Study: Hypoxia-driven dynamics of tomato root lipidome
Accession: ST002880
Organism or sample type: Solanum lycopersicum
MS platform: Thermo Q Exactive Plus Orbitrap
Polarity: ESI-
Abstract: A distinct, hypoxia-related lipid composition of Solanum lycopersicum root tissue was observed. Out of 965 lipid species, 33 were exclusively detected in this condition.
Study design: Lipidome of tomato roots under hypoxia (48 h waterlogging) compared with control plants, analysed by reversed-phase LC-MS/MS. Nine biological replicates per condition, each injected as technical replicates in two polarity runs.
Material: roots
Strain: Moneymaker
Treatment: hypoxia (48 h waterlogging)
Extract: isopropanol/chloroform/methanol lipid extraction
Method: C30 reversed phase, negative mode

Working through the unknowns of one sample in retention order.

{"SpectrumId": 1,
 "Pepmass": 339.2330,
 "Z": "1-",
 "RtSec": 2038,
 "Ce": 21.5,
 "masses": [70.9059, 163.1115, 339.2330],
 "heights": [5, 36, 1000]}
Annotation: Ion formula C23H31O2-; adduct and structure open. This scan alone may not settle the call.

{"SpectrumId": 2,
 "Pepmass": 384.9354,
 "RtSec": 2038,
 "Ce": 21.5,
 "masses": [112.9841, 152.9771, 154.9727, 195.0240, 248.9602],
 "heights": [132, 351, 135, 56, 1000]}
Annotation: Reads as inorganic or metal-containing ion.

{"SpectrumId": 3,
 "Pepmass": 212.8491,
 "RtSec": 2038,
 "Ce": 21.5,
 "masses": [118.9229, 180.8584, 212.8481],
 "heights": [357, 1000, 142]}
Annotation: Reads as inorganic or metal-containing ion. The spectrum may be mixed.

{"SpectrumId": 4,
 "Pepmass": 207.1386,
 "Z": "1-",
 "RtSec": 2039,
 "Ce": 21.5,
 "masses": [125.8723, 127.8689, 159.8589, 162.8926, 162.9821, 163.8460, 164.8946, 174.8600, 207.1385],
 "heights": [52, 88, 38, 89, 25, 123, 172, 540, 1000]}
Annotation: Reads as inorganic or metal-containing ion. The spectrum may be mixed.

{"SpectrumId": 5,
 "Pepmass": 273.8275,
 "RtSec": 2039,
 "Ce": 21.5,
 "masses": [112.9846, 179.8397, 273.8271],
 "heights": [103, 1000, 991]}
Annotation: Reads as inorganic or metal-containing ion. This scan alone may not settle the call.

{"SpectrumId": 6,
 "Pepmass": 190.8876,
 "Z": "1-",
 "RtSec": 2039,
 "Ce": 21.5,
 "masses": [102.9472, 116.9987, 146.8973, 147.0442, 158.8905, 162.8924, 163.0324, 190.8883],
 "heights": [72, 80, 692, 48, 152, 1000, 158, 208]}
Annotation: Reads as inorganic or metal-containing ion. The spectrum may be mixed.

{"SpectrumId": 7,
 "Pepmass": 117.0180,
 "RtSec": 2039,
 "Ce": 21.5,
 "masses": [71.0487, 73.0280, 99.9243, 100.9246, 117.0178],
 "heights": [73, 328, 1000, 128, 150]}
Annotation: Reads as inorganic or metal-containing ion. The spectrum may be mixed.

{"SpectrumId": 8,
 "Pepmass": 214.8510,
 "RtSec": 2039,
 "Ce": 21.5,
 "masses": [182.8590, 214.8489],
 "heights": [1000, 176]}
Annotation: Reads as inorganic or metal-containing ion. This scan alone may not settle the call. The spectrum may be mixed.
